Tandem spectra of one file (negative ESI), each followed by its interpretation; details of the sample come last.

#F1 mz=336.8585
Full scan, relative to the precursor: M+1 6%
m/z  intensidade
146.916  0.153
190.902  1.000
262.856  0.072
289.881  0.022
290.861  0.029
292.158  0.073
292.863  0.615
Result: Likely inorganic or metal-containing ion. RT = 105.2 min Energy setting: 35.

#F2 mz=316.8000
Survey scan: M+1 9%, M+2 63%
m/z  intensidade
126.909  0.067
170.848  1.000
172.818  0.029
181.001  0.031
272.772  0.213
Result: Likely inorganic or metal-containing ion. RT = 105.3 min Energy setting: 35.

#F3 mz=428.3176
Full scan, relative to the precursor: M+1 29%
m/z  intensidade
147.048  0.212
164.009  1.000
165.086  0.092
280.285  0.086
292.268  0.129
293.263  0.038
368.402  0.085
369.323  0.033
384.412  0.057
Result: Tentative composition C27H42NO3-. Much of the strong signal is not assigned to this ion. RT = 104.1 min Energy setting: 35.

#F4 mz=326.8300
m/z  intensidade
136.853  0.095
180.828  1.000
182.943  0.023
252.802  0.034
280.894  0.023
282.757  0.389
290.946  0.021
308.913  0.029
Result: Likely inorganic or metal-containing ion. RT = 105.3 min Energy setting: 35.

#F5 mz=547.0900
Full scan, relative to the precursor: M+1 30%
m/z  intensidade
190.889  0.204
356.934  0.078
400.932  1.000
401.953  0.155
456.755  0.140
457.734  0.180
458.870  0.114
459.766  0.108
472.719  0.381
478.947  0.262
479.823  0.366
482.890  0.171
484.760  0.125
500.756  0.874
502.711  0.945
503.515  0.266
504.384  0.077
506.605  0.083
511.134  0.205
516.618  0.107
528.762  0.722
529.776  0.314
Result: Likely inorganic or metal-containing ion. RT = 105.2 min Energy setting: 35.

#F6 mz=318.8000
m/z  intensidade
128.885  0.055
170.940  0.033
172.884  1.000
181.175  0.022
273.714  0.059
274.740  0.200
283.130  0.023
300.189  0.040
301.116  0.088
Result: Likely inorganic or metal-containing ion. RT = 105.3 min Energy setting: 35.

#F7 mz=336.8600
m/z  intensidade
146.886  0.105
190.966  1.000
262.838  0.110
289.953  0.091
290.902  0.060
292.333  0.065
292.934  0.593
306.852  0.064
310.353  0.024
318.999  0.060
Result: Likely inorganic or metal-containing ion. RT = 105.3 min Energy setting: 35.

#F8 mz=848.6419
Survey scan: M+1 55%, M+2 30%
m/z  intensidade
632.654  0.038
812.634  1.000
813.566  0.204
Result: Tentative composition C46H91NO10P-. RT = 104.5 min Energy setting: 35.

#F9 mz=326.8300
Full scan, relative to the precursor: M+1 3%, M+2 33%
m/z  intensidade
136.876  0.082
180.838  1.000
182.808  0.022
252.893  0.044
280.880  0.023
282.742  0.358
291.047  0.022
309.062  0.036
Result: Likely inorganic or metal-containing ion. RT = 105.2 min Energy setting: 35.

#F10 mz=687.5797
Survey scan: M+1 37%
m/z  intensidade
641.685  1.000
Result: Likely inorganic or metal-containing ion. RT = 104.7 min Energy setting: 35.

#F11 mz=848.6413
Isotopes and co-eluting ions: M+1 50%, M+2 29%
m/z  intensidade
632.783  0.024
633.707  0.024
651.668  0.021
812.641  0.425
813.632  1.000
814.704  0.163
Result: Tentative composition C46H91NO10P-. RT = 104.6 min Energy setting: 35.

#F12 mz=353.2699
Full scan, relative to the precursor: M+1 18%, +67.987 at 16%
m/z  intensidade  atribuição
281.288  1.000  C19H37O- (loss of C2O3)
335.294  0.042
Result: Tentative composition C21H37O4-. RT = 105.0 min Energy setting: 35.

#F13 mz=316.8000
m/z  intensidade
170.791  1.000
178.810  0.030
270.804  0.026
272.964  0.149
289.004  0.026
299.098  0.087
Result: Likely inorganic or metal-containing ion. RT = 105.3 min Energy setting: 35.

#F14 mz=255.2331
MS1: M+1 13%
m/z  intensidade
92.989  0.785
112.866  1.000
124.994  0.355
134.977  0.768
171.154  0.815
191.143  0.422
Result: Tentative composition C16H31O2-. Much of the strong signal is not assigned to this ion. RT = 104.8 min Energy setting: 35.

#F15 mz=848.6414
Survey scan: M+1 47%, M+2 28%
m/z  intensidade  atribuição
633.730  0.039
812.638  0.411
813.629  1.000
814.603  0.213  C45H85NO9P- (loss of CH6O)
Result: Tentative composition C46H91NO10P-. RT = 104.2 min Energy setting: 35.

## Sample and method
Listed for the study as a whole: food metagenome, blank sample
Mass spectrometer: LTQ-FT (Thermo Fisher Scientific)
This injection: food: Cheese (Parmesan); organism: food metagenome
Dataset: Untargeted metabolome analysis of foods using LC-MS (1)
